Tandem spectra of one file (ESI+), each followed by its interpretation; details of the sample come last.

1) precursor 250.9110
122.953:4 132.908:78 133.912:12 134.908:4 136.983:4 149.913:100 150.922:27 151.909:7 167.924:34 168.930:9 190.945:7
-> Likely inorganic or metal-containing ion. tR 0.2 min.

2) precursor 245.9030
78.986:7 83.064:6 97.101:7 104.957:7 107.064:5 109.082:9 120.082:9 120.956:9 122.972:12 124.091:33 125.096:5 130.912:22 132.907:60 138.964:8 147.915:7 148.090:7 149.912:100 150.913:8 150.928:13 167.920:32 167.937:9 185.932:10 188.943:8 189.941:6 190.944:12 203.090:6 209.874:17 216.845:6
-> Likely inorganic or metal-containing ion. tR 0.1 min.

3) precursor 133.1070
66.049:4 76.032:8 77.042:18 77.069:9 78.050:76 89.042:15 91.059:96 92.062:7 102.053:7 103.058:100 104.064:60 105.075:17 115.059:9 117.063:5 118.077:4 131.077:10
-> Tentative composition C7H17S+. This scan alone may not settle the call. tR 8.2 min.

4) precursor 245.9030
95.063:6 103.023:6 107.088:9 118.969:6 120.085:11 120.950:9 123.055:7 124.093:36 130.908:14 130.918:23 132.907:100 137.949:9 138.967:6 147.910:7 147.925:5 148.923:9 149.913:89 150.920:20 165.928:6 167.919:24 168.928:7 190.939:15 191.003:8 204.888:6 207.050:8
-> Likely inorganic or metal-containing ion. tR 0.5 min.

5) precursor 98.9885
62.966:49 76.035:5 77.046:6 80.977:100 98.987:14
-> Likely inorganic or metal-containing ion. This scan alone may not settle the call. tR 1.6 min.

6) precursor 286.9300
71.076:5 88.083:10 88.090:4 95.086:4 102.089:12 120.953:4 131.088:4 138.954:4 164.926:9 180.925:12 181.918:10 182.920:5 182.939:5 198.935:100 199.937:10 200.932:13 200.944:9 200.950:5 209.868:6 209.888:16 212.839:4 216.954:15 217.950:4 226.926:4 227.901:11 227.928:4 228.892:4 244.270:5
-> Likely inorganic or metal-containing ion. tR 0.1 min.

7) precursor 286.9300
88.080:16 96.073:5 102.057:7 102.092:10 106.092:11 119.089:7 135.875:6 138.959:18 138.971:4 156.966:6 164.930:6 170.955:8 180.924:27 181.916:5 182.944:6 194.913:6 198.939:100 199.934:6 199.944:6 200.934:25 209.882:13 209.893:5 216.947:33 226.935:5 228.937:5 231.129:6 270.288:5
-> Likely inorganic or metal-containing ion. tR 0.5 min.

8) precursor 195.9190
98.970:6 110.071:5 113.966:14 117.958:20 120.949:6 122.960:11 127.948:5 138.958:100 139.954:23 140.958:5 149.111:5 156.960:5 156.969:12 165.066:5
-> Likely inorganic or metal-containing ion. tR 0.6 min.

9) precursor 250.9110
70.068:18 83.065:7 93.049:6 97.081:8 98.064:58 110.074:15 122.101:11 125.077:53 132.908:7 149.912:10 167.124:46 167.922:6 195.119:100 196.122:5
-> Likely inorganic or metal-containing ion. This scan alone may not settle the call. tR 0.6 min.

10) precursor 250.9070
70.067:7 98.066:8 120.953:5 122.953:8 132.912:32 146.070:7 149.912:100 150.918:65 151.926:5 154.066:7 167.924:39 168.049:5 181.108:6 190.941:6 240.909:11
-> Likely inorganic or metal-containing ion. tR 0.6 min.
